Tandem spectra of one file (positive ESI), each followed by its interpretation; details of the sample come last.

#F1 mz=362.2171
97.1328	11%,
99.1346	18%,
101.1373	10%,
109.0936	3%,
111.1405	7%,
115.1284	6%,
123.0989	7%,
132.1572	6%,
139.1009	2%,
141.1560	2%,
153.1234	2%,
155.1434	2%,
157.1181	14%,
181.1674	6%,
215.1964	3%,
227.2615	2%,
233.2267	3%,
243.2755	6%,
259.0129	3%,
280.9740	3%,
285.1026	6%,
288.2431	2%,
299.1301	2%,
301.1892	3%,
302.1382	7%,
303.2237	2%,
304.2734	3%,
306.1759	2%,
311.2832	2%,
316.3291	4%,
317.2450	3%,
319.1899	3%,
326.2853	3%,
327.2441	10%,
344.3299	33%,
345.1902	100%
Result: Likely formula C17H28O7 ([M+NH4]+, ion C17H32NO7+). This scan alone may not settle the call. RT = 561 s.
Peaks:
  345.1902 = C17H29O7+

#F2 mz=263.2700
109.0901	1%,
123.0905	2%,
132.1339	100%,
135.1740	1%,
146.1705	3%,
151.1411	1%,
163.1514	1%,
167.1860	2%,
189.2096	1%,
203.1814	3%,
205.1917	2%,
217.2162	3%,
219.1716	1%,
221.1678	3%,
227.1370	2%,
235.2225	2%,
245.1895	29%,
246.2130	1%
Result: Ion formula probably C14H35N2O2+. This scan alone may not settle the call. Much of the strong signal is not assigned to this ion. RT = 542 s

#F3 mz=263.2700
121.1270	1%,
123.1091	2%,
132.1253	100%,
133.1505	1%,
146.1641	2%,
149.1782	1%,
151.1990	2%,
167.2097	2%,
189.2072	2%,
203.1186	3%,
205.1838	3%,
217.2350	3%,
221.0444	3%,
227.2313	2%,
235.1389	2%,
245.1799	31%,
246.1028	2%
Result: Ion formula probably C14H35N2O2+. This scan alone may not settle the call. RT = 573 s

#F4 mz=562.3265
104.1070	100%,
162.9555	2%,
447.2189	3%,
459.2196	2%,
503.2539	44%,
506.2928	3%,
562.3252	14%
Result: A weak lead: LPC 18:0, C26H54NO7P, [M+K]+. RT = 551 s.
Peaks:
  104.1070 = C5H14NO+
  503.2539 = C23H45KO7P+
  562.3252 = precursor

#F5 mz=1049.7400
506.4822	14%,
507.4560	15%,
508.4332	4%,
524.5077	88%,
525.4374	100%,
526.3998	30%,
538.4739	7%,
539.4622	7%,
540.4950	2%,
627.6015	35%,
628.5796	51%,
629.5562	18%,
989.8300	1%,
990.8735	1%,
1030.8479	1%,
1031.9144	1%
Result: Ion formula probably C52H109N2O14P2+. The selected precursor is its M+2 isotope peak. RT = 550 s

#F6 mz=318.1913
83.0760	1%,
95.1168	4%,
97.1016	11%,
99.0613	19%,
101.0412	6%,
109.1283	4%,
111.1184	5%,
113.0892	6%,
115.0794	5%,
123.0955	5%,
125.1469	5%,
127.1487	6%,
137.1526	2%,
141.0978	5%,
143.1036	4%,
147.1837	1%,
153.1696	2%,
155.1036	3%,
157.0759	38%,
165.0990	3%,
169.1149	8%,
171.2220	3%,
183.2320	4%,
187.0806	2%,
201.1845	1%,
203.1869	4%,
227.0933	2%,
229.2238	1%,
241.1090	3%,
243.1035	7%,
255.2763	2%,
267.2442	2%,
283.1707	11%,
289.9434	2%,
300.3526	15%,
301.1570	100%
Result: Ion formula C15H28NO6+; adduct and structure open. This scan alone may not settle the call. Much of the strong signal is not assigned to this ion. RT = 538 s

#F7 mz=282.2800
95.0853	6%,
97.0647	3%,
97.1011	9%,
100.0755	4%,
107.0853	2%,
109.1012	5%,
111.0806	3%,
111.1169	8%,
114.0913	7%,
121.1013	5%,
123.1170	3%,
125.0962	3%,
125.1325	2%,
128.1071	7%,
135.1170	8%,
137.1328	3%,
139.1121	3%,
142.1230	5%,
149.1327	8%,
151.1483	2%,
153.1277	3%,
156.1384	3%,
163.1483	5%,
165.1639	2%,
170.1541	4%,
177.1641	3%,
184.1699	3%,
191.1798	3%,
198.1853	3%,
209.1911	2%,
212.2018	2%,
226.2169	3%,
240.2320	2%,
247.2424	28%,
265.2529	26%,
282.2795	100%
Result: A weak lead: FA 18:1 amide, C18H35NO, [M+H]+. RT = 582 s.
Peaks:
  95.0853 = C7H11+
  97.0647 = C6H9O+
  97.1011 = C7H13+
  100.0755 = C5H10NO+
  107.0853 = C8H11+
  109.1012 = C8H13+
  111.0806 = C7H11O+
  111.1169 = C8H15+
  114.0913 = C6H12NO+
  121.1013 = C9H13+
  123.1170 = C9H15+
  125.0962 = C8H13O+
  125.1325 = C9H17+
  128.1071 = C7H14NO+
  135.1170 = C10H15+
  137.1328 = C10H17+
  139.1121 = C9H15O+
  142.1230 = C8H16NO+
  149.1327 = C11H17+
  151.1483 = C11H19+
  153.1277 = C10H17O+
  156.1384 = C9H18NO+
  165.1639 = C12H21+
  170.1541 = C10H20NO+
  184.1699 = C11H22NO+
  198.1853 = C12H24NO+
  209.1911 = C14H25O+
  212.2018 = C13H26NO+
  226.2169 = C14H28NO+
  240.2320 = C15H30NO+
  247.2424 = C18H31+
  265.2529 = C18H33O+
  282.2795 = precursor

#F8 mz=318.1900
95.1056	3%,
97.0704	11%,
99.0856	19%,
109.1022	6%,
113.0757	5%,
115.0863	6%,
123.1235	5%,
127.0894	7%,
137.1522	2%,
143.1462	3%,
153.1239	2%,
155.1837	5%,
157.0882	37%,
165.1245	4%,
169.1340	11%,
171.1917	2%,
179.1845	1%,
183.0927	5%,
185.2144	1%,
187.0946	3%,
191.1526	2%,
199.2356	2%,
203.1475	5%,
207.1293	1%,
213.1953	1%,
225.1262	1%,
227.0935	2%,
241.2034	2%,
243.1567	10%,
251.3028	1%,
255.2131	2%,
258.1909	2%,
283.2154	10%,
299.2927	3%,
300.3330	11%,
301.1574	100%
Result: Ion formula C15H28NO6+; adduct and structure open. This scan alone may not settle the call. Much of the strong signal is not assigned to this ion. RT = 569 s

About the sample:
Sample origin: Homo sapiens
Acquired on: LTQ Velos ETD
Sample metadata: method: LC-MS/MS lipidomics, positive mode; material: blood plasma
Project: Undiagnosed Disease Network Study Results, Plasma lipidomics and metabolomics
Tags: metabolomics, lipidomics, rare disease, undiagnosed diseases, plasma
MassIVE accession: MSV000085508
